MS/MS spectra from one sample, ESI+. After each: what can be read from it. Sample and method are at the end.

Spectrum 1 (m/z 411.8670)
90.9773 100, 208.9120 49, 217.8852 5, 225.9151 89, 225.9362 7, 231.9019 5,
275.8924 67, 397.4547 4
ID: Reads as inorganic or metal-containing ion. tR 0.6 min.

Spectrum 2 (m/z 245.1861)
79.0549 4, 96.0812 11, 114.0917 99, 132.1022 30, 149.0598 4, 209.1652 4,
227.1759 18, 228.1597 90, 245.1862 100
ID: Likely N-(6-aminohexanoyl)-6-aminohexanoic acid, NCCCCCC(=O)NCCCCCC(=O)O (C12H24N2O3, [M+H]+). tR 1.4 min.
Structure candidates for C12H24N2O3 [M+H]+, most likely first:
N-(6-aminohexanoyl)-6-aminohexanoic acid, NCCCCCC(=O)NCCCCCC(=O)O: 0.74
none of these: 0.26
Annotated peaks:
245.1862 = precursor
228.1597 = C12H22NO3+
227.1759 = C12H23N2O2+
209.1652 = C12H21N2O+
132.1022 = C6H14NO2+ (piece *NCCCCCC(=O)O)
114.0917 = C6H12NO+ (piece *C(=O)CCCCCN)
96.0812 = C6H10N+
79.0549 = C6H7+

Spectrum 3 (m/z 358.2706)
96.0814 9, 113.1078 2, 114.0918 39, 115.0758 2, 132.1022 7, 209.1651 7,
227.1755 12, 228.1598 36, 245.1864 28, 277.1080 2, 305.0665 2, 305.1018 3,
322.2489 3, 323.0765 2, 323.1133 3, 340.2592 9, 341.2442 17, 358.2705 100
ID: [M+H]+ of C18H35N3O4; best candidate, uncertain: 6-[6-(6-aminohexanoylamino)hexanoylamino]hexanoic acid, NCCCCCC(=O)NCCCCCC(=O)NCCCCCC(=O)O. tR 2.7 min.
Structure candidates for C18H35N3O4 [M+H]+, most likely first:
6-[6-(6-aminohexanoylamino)hexanoylamino]hexanoic acid, NCCCCCC(=O)NCCCCCC(=O)NCCCCCC(=O)O: 0.70
none of these: 0.30
Annotated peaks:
358.2705 = precursor
341.2442 = C18H33N2O4+
340.2592 = C18H34N3O3+
322.2489 = C18H32N3O2+
245.1864 = C12H25N2O3+
228.1598 = C12H22NO3+
227.1755 = C12H23N2O2+
209.1651 = C12H21N2O+
132.1022 = C6H14NO2+
115.0758 = C6H11O2+
114.0918 = C6H12NO+
113.1078 = C6H13N2+
96.0814 = C6H10N+

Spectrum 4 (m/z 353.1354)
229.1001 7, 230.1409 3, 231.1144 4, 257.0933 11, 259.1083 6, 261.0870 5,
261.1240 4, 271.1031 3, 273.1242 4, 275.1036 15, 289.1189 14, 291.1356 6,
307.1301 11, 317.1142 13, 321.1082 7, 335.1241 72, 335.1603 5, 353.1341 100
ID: Ion formula probably C16H21N2O7+. This scan alone may not settle the call. tR 2.7 min.
Annotated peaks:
353.1341 = precursor
335.1241 = C16H19N2O6+
321.1082 = C15H17N2O6+
317.1142 = C16H17N2O5+
307.1301 = C15H19N2O5+
291.1356 = C15H19N2O4+
289.1189 = C15H17N2O4+
275.1036 = C14H15N2O4+
273.1242 = C15H17N2O3+
261.1240 = C14H17N2O3+
261.0870 = C13H13N2O4+
259.1083 = C14H15N2O3+
257.0933 = C14H13N2O3+
231.1144 = C13H15N2O2+

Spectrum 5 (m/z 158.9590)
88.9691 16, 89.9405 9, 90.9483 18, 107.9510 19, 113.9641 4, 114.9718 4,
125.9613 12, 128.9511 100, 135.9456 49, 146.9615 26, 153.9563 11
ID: Reads as inorganic or metal-containing ion. tR 2.8 min.

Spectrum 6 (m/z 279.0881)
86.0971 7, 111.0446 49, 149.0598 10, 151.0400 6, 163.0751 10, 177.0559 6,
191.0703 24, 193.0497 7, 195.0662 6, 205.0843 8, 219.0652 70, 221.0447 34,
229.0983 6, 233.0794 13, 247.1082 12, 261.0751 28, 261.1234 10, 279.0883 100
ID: Reads as calcium adduct ion (CaC11H20O4Na+). tR 2.9 min.

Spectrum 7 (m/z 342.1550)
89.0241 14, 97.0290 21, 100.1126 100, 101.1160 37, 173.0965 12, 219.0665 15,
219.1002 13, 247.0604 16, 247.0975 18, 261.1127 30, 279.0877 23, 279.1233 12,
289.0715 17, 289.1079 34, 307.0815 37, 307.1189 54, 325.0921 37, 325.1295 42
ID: Reads as metal adduct ion. tR 2.9 min.

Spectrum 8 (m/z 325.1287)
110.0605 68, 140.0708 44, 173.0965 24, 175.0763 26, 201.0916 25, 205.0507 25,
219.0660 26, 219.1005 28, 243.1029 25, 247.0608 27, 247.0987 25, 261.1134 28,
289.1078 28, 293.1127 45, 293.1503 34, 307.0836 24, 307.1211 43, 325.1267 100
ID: Mass differences fit 2 H2O to 289.1078, CH2O2 + H2O to 261.1134. Low-mass fragments fit 110.0605 C6H8NO+. tR 3.0 min.

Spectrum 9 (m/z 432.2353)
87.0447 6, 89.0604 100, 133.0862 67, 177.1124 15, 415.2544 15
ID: Low-mass fragments fit 133.0862 C6H13O3+, 89.0604 C4H9O2+, 87.0447 C4H7O2+. Commonly read as 133.0862 (polyethylene glycol unit), 89.0604 (polyethylene glycol unit), though other structures fit. tR 3.0 min.

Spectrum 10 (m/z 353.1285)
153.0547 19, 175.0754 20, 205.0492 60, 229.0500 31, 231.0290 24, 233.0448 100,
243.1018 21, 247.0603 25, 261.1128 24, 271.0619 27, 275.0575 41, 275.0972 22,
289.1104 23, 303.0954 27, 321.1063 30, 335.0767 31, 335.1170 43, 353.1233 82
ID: Unassigned. tR 3.1 min.

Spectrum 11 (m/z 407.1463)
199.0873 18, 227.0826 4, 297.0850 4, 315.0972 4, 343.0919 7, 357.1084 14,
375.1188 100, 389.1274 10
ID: Tentative formulas, best first: C19H23N2O8+, score 0.10. tR 3.1 min.

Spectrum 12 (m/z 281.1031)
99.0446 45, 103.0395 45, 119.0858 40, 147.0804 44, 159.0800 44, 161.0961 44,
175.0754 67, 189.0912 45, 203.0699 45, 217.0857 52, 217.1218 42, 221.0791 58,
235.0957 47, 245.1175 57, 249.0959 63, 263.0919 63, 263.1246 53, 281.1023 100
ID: Ion formula probably C14H17O6+. This scan alone may not settle the call. tR 3.1 min.
Annotated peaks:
281.1023 = precursor
263.0919 = C14H15O5+
217.0857 = C13H13O3+
189.0912 = C12H13O2+
175.0754 = C11H11O2+
161.0961 = C11H13O+
159.0800 = C11H11O+
147.0804 = C10H11O+
119.0858 = C9H11+
103.0395 = C4H7O3+
99.0446 = C5H7O2+

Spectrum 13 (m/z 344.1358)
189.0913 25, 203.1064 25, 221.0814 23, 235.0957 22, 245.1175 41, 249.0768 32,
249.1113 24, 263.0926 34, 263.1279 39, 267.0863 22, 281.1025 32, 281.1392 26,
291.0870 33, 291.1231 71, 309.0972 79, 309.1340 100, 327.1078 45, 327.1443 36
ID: Reads as metal adduct ion. tR 3.2 min.

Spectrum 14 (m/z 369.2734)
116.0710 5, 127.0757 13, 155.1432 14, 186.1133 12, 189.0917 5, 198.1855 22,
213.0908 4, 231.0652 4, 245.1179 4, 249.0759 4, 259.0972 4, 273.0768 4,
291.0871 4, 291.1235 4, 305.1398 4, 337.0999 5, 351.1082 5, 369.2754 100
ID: Tentative formulas, best first: C20H37N2O4+, score 0.09. Low-mass fragments fit 127.0757 C7H11O2+, 116.0710 C5H10NO2+. tR 3.2 min.

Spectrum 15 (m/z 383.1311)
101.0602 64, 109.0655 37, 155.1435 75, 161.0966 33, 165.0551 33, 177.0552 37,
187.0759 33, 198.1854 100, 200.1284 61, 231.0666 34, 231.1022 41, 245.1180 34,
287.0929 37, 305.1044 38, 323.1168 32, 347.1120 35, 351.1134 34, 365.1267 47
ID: Ion formula probably C16H24NaO9+. This ion alone may not settle the call. tR 3.3 min.
Annotated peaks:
287.0929 = C16H15O5+
245.1180 = C15H17O3+
231.1022 = C14H15O3+
231.0666 = C13H11O4+
187.0759 = C12H11O2+
177.0552 = C10H9O3+
165.0551 = C9H9O3+
161.0966 = C11H13O+
155.1435 = C10H19O+
109.0655 = C7H9O+
101.0602 = C5H9O2+

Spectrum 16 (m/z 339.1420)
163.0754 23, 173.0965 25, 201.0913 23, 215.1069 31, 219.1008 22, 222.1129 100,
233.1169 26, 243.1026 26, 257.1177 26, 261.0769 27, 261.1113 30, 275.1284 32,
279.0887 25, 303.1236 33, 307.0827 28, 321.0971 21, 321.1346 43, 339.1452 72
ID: Ion formula probably C17H23O7+. tR 3.3 min.
Annotated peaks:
339.1452 = precursor
321.1346 = C17H21O6+
303.1236 = C17H19O5+
275.1284 = C16H19O4+
261.0769 = C14H13O5+
257.1177 = C16H17O3+
243.1026 = C15H15O3+
215.1069 = C14H15O2+
201.0913 = C13H13O2+
173.0965 = C12H13O+
163.0754 = C10H11O2+

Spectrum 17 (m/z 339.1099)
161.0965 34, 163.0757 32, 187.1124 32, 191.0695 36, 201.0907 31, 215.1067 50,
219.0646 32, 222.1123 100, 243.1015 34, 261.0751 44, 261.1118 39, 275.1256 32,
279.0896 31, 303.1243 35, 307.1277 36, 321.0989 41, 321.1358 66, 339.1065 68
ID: Mass differences fit C2H4O2 to 279.0896. tR 3.3 min.

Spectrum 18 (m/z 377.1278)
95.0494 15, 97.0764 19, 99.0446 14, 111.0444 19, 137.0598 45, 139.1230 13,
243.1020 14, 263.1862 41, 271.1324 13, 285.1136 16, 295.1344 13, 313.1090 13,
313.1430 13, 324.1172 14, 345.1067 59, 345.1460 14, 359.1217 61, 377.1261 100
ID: Low-mass fragments fit 139.1230 C8H15N2+, 111.0444 C6H7O2+, 99.0446 C5H7O2+, 97.0764 C5H9N2+, 95.0494 C6H7O+. tR 3.3 min.

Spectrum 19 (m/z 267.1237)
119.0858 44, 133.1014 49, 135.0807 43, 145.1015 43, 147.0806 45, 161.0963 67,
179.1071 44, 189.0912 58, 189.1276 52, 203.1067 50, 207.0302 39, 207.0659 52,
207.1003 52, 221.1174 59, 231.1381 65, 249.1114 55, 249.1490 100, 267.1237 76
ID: Composition C14H19O5+; not identified further. tR 3.3 min.
Annotated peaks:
267.1237 = precursor
221.1174 = C13H17O3+
207.0659 = C11H11O4+
203.1067 = C13H15O2+
189.1276 = C13H17O+
189.0912 = C12H13O2+
179.1071 = C11H15O2+
161.0963 = C11H13O+
147.0806 = C10H11O+
145.1015 = C11H13+
135.0807 = C9H11O+
133.1014 = C10H13+
119.0858 = C9H11+

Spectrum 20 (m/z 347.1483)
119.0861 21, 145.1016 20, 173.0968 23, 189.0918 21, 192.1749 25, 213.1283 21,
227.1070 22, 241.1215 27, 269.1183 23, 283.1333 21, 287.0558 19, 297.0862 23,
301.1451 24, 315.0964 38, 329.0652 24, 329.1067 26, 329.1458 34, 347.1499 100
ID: Ion formula probably C19H23O6+. tR 3.6 min.
Annotated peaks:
347.1499 = precursor
301.1451 = C18H21O4+
283.1333 = C18H19O3+
269.1183 = C17H17O3+
227.1070 = C15H15O2+
213.1283 = C15H17O+
189.0918 = C12H13O2+
173.0968 = C12H13O+
145.1016 = C11H13+
119.0861 = C9H11+

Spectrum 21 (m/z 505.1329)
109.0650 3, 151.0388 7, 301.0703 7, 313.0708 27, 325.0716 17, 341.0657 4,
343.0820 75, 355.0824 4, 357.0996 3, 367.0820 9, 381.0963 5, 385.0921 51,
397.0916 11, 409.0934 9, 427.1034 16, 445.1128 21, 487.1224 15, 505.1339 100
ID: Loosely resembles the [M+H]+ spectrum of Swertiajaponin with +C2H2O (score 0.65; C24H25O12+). Tentative formulas, best first: C23H22N4NaO8+, score 0.30. Mass differences fit H2O to 487.1224, C2H4O2 to 445.1128, C6H10O5 to 343.0820, C6H12O6 to 325.0716. tR 3.7 min.

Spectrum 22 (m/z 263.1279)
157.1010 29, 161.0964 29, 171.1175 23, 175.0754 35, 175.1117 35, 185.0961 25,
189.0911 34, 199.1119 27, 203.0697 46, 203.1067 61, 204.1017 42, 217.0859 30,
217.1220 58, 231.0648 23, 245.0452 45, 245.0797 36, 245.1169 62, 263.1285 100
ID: Composition C15H19O4+; not identified further. tR 3.7 min.
Annotated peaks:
263.1285 = precursor
217.0859 = C13H13O3+
203.1067 = C13H15O2+
199.1119 = C14H15O+
189.0911 = C12H13O2+
185.0961 = C13H13O+
175.1117 = C12H15O+
175.0754 = C11H11O2+
171.1175 = C13H15+
161.0964 = C11H13O+
157.1010 = C12H13+

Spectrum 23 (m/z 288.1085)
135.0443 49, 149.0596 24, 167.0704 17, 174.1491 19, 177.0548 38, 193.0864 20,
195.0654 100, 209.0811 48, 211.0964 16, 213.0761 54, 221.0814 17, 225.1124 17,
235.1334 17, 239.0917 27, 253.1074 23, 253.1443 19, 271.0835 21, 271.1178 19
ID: C12H18NO7+; most likely C12H14O7 as [M+NH4]+. No structure assigned. tR 3.8 min.
Annotated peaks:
213.0761 = C10H13O5+
211.0964 = C11H15O4+
209.0811 = C11H13O4+
195.0654 = C10H11O4+
193.0864 = C11H13O3+
177.0548 = C10H9O3+
167.0704 = C9H11O3+
149.0596 = C9H9O2+
135.0443 = C8H7O2+

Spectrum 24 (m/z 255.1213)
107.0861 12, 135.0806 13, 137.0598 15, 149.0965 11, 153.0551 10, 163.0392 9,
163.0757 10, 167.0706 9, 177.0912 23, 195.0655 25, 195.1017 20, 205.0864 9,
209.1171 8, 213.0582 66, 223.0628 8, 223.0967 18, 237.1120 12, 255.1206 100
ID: Mass differences fit H2O to 237.1120, CH4O to 223.0967, CH2O2 to 209.1171, C2H4O2 to 195.1017. Low-mass fragments fit 153.0551 C8H9O3+, 149.0965 C10H13O+, 135.0806 C9H11O+, 107.0861 C8H11+. tR 3.8 min.

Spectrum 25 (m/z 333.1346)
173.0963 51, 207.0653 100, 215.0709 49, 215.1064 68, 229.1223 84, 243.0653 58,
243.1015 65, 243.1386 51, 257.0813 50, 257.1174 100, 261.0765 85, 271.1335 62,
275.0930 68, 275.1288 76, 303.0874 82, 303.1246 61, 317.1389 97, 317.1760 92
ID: Ion formula probably C18H21O6+. This scan alone may not settle the call. tR 4.1 min.
Structure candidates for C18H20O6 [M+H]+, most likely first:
Oxirapentyn, C=C(C)C#CC12OC1C1OC(C)(C)C(OC(C)=O)CC13OC3C2=O: 0.24
Podolactone E, C=CC1OC(=O)CC2C1=CC1OC(=O)C3(C)C(O)C4OC4C2(C)C13: 0.08
none of these: 0.68
Annotated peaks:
303.1246 = C17H19O5+
303.0874 = C16H15O6+
275.1288 = C16H19O4+
275.0930 = C15H15O5+
271.1335 = C17H19O3+
261.0765 = C14H13O5+
257.1174 = C16H17O3+
257.0813 = C15H13O4+
243.1386 = C16H19O2+
243.1015 = C15H15O3+
243.0653 = C14H11O4+
229.1223 = C15H17O2+
215.1064 = C14H15O2+
215.0709 = C13H11O3+
207.0653 = C11H11O4+
173.0963 = C12H13O+

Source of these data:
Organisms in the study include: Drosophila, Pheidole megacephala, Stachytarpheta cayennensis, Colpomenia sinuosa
Mass spectrometer: Q Exactive
Run details: method: C18 reverse phase, positive mode, Q Exactive; extract: methanol (100%); latitude and longitude as deposited: 21.62 N, 158.01 W; material: seawater dissolved organic matter
Study: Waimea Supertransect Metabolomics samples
